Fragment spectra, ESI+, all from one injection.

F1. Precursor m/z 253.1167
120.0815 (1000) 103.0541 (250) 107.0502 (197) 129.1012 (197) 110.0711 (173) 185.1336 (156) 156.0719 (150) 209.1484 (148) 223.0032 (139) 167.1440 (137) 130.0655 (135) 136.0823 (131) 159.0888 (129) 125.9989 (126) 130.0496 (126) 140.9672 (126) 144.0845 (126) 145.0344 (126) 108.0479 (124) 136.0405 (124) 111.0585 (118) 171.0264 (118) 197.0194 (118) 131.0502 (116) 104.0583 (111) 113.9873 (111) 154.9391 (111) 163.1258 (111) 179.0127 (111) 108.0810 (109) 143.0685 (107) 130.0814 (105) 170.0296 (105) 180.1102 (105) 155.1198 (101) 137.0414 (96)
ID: Ion formula probably C12H17N2O4+. This spectrum alone may not be enough to confirm it. It comes off at 62 s.

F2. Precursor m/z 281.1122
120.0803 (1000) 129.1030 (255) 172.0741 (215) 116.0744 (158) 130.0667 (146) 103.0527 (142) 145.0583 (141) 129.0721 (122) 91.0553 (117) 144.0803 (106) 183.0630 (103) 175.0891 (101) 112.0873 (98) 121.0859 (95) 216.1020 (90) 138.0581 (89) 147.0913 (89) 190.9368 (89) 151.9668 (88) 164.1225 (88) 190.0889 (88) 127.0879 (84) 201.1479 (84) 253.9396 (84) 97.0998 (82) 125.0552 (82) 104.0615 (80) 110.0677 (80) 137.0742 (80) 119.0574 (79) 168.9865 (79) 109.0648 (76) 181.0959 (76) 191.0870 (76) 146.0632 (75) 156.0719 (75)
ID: Ion formula probably C13H17N2O5+. It comes off at 91 s.
Chance of each structure for C13H16N2O5 [M+H]+: H-phe-asp-oh, NC(Cc1ccccc1)C(=O)NC(CC(=O)O)C(=O)O, p=15%; Asp-Phe, NC(CC(=O)O)C(=O)NC(Cc1ccccc1)C(=O)O, p=10%; beta-aspartyl-phenylalanine, NC(CC(=O)NC(Cc1ccccc1)C(=O)O)C(=O)O, p=5%; something else, p=70%
Annotated peaks: m/z 97.0998 C7H13+; m/z 103.0527 C8H7+; m/z 109.0648 C7H9O+; m/z 120.0803 C8H10N+; m/z 125.0552 C2H9N2O4+; m/z 144.0803 C10H10N+; m/z 147.0913 C9H11N2+; m/z 172.0741 C11H10NO+; m/z 181.0959 C9H13N2O2+

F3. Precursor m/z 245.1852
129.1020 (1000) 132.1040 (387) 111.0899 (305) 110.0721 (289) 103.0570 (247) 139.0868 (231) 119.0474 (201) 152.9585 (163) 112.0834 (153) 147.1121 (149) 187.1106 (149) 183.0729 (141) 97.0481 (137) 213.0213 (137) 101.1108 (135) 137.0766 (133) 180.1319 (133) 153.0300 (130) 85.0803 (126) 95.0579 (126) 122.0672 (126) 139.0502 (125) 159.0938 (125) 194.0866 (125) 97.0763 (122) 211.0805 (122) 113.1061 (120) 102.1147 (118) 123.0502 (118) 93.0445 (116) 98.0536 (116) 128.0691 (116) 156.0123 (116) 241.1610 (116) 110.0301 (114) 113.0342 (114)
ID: Low-mass fragments fit 147.1121 C6H15N2O2+, 113.1061 C6H13N2+, 97.0763 C5H9N2+. No formula scored well. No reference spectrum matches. It comes off at 184 s.

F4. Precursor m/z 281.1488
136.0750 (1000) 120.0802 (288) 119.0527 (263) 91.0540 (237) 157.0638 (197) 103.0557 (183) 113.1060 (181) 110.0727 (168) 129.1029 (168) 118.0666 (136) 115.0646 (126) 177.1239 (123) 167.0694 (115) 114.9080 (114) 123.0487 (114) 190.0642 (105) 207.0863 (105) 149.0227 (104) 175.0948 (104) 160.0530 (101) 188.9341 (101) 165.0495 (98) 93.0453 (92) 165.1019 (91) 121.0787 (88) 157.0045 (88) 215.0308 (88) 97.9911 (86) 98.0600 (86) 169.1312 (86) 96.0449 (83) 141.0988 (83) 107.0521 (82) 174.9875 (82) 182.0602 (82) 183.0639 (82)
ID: Ion formula probably C14H21N2O4+. It comes off at 61 s.
Annotated peaks: m/z 91.0540 C7H7+; m/z 93.0453 C5H5N2+; m/z 96.0449 C5H6NO+; m/z 98.0600 C5H8NO+; m/z 113.1060 C6H13N2+; m/z 120.0802 C8H10N+; m/z 129.1029 C6H13N2O+; m/z 136.0750 C8H10NO+; m/z 149.0227 C8H5O3+; m/z 157.0638 C11H9O+; m/z 165.1019 C9H13N2O+; m/z 167.0694 C9H11O3+; m/z 175.0948 C8H15O4+; m/z 177.1239 C7H17N2O3+; m/z 182.0602 C12H8NO+; m/z 183.0639 C9H11O4+

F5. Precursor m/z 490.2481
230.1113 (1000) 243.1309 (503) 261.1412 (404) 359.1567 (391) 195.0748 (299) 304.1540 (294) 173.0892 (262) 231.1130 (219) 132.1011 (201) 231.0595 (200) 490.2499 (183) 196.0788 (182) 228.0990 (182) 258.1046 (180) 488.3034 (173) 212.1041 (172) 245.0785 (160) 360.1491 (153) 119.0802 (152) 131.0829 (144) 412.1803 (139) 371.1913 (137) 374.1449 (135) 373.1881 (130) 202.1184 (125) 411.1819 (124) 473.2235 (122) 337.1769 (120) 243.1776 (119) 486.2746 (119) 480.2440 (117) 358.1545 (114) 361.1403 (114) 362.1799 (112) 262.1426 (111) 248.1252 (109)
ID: Ion formula probably C20H36N5O9+. It comes off at 175 s.
Annotated peaks: m/z 119.0802 C4H11N2O2+; m/z 132.1011 C6H14NO2+; m/z 195.0748 C9H11N2O3+; m/z 202.1184 C8H16N3O3+; m/z 230.1113 C9H16N3O4+; m/z 231.0595 C8H11N2O6+; m/z 243.1309 C9H17N5O3+•; m/z 304.1540 C17H22NO4+; m/z 337.1769 C17H25N2O5+; m/z 358.1545 C10H24N5O9+; m/z 360.1491 C13H22N5O7+; m/z 361.1403 C18H21N2O6+; m/z 371.1913 C16H27N4O6+; m/z 373.1881 C19H25N4O4+; m/z 412.1803 C17H26N5O7+; m/z 473.2235 C20H33N4O9+; m/z 490.2499 C20H36N5O9+ (precursor)

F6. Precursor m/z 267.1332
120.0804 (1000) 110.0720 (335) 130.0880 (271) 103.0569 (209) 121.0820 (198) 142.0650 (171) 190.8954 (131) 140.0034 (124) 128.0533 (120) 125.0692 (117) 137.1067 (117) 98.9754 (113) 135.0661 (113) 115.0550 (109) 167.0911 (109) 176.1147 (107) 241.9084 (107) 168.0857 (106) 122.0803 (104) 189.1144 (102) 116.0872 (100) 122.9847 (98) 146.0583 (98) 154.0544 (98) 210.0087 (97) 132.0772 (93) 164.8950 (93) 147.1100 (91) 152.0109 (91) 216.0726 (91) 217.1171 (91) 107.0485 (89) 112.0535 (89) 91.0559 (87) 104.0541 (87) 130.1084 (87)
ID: Low-mass fragments fit 137.1067 C8H13N2+, 122.0803 C4H12NO3+, 120.0804 C8H10N+. No formula scored well. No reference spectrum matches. It comes off at 82 s.

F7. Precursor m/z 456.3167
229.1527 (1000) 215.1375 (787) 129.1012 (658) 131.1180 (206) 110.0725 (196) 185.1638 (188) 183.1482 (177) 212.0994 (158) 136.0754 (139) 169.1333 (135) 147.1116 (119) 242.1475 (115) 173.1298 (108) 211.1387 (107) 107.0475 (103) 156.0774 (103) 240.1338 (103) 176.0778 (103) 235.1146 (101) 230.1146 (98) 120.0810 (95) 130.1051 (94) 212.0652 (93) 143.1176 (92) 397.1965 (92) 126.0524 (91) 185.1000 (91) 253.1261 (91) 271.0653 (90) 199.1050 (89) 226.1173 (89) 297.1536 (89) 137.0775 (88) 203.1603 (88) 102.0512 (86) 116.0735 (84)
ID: Low-mass fragments fit 147.1116 C6H15N2O2+, 131.1180 C6H15N2O+, 120.0810 C8H10N+. No formula scored well. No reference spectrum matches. It comes off at 190 s.

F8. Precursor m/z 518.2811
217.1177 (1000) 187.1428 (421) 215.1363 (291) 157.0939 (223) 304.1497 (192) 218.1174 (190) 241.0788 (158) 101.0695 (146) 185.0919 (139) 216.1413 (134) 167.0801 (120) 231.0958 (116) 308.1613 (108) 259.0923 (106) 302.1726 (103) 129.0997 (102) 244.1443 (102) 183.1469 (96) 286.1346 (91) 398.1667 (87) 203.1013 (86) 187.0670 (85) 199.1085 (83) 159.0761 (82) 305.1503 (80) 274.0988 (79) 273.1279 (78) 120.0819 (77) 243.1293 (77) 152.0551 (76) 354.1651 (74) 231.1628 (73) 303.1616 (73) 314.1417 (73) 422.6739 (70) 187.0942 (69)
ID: Ion formula probably C22H40N5O9+. This spectrum alone may not be enough to confirm it. It comes off at 177 s.
Annotated peaks: m/z 159.0761 C6H11N2O3+; m/z 167.0801 C8H11N2O2+; m/z 185.0919 C8H13N2O3+; m/z 187.1428 C9H19N2O2+; m/z 203.1013 C8H15N2O4+; m/z 217.1177 C9H17N2O4+; m/z 218.1174 C13H16NO2+; m/z 231.0958 C9H15N2O5+; m/z 243.1293 C6H19N4O6+; m/z 244.1443 C14H18N3O+; m/z 259.0923 C10H15N2O6+; m/z 274.0988 C5H16N5O8+; m/z 286.1346 C7H20N5O7+; m/z 304.1497 C12H22N3O6+; m/z 354.1651 C16H24N3O6+

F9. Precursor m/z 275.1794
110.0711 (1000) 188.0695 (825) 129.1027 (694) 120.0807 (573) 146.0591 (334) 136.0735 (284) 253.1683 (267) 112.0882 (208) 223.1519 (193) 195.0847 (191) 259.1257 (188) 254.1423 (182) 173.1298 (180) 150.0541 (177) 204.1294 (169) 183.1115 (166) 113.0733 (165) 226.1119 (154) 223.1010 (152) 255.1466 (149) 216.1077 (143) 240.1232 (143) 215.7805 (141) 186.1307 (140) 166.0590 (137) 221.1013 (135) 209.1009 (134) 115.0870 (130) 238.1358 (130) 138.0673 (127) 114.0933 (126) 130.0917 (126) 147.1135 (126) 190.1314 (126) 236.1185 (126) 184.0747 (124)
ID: Precursor loses C3H9N to 216.1077. Low-mass fragments fit 129.1027 C6H13N2O+, 115.0870 C5H11N2O+. No formula scored well. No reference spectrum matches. It comes off at 179 s.

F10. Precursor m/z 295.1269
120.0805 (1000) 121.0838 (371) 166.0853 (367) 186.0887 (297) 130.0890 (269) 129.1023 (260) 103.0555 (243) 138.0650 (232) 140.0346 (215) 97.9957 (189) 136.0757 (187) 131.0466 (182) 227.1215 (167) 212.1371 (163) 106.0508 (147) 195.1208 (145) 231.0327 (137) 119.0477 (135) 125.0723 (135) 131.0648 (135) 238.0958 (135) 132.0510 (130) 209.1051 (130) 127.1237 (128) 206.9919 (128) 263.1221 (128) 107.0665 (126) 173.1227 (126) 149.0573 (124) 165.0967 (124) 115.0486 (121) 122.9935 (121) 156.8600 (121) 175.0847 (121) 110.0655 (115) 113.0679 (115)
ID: Likely formula C14H18N2O5 ([M+H]+, ion C14H19N2O5+). It comes off at 98 s.

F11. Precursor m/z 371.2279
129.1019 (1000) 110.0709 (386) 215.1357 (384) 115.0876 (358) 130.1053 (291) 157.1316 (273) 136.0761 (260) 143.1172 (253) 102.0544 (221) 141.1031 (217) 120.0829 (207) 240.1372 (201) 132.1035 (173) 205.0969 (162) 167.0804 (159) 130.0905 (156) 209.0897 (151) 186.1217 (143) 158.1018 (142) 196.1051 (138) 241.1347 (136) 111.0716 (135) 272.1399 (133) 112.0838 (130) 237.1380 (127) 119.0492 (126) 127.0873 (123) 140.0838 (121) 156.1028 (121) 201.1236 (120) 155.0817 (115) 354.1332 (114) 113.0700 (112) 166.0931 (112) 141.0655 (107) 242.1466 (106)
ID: Low-mass fragments fit 136.0761 C8H10NO+, 127.0873 C6H11N2O+, 113.0700 C5H9N2O+, 102.0544 C4H8NO2+. No formula scored well. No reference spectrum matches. It comes off at 190 s.

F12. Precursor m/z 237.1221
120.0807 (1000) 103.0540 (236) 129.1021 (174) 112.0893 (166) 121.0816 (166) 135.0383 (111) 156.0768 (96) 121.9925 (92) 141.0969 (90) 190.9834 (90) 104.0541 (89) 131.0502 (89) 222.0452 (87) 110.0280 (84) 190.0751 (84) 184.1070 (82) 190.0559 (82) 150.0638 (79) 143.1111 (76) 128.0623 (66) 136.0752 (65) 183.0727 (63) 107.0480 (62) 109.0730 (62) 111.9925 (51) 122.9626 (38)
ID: Likely formula C12H16N2O3 ([M+H]+, ion C12H17N2O3+). It comes off at 82 s.
Annotated peaks: m/z 103.0540 C8H7+; m/z 107.0480 C7H7O+; m/z 120.0807 C8H10N+; m/z 129.1021 C6H13N2O+; m/z 136.0752 C8H10NO+

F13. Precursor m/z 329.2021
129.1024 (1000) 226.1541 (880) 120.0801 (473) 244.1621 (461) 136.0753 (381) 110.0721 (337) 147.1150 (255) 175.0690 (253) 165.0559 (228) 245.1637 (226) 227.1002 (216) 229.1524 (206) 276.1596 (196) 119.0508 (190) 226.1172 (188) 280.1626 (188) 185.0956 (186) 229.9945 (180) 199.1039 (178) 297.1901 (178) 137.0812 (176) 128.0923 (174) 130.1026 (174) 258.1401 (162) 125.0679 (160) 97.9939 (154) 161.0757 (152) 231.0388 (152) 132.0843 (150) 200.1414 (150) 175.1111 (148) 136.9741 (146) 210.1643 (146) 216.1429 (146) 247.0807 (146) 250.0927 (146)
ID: Low-mass fragments fit 129.1024 C6H13N2O+, 120.0801 C8H10N+. No formula scored well. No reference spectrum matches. It comes off at 176 s.

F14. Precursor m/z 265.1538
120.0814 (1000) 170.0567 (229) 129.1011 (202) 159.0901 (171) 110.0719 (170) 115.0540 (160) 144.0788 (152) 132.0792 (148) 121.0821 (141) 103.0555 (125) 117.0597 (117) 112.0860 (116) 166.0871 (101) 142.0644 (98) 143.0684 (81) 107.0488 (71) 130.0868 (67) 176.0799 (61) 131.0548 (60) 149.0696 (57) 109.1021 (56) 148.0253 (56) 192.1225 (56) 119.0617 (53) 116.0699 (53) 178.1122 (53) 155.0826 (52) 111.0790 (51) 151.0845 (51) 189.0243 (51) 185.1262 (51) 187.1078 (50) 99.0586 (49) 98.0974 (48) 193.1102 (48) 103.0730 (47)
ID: Likely formula C14H20N2O3 ([M+H]+, ion C14H21N2O3+). It comes off at 183 s.
Annotated peaks: m/z 107.0488 C7H7O+; m/z 111.0790 C7H11O+; m/z 115.0540 C9H7+; m/z 116.0699 C5H10NO2+; m/z 120.0814 C8H10N+; m/z 129.1011 C6H13N2O+; m/z 130.0868 C6H12NO2+; m/z 132.0792 C9H10N+; m/z 142.0644 C10H8N+; m/z 149.0696 C8H9N2O+; m/z 159.0901 C10H11N2+; m/z 187.1078 C8H15N2O3+

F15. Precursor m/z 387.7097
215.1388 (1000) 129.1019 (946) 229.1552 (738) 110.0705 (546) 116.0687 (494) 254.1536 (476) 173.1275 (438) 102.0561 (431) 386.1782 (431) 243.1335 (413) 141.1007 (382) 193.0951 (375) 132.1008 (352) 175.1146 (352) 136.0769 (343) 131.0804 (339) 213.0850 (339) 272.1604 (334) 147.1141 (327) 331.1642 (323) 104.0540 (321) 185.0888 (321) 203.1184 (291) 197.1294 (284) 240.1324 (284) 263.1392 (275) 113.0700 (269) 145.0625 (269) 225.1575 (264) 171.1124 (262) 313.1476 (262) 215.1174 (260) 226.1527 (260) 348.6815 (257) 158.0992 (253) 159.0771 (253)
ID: Low-mass fragments fit 131.0804 C5H11N2O2+, 113.0700 C5H9N2O+. No formula scored well. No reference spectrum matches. It comes off at 183 s.

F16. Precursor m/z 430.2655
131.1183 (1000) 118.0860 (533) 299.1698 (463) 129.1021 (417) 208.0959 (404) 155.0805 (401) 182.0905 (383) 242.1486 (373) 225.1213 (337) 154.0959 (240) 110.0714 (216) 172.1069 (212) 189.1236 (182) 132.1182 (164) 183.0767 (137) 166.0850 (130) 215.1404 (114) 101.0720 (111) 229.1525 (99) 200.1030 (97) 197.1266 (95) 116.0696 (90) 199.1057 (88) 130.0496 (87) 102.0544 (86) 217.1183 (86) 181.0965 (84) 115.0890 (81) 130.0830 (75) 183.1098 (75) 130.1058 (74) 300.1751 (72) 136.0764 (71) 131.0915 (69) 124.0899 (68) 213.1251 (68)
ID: Low-mass fragments fit 131.1183 C6H15N2O+, 130.0496 C5H8NO3+, 118.0860 C5H12NO2+, 116.0696 C5H10NO2+, 102.0544 C4H8NO2+. No formula scored well. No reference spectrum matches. It comes off at 184 s.

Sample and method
Species: Homo sapiens
Instrument: maXis
Sample: clinical group: cystic fibrosis; material: cystic fibrosis sputum; treatment: uncultured sputum
Study: WinCF pH Experiment Dec 2015
Accession: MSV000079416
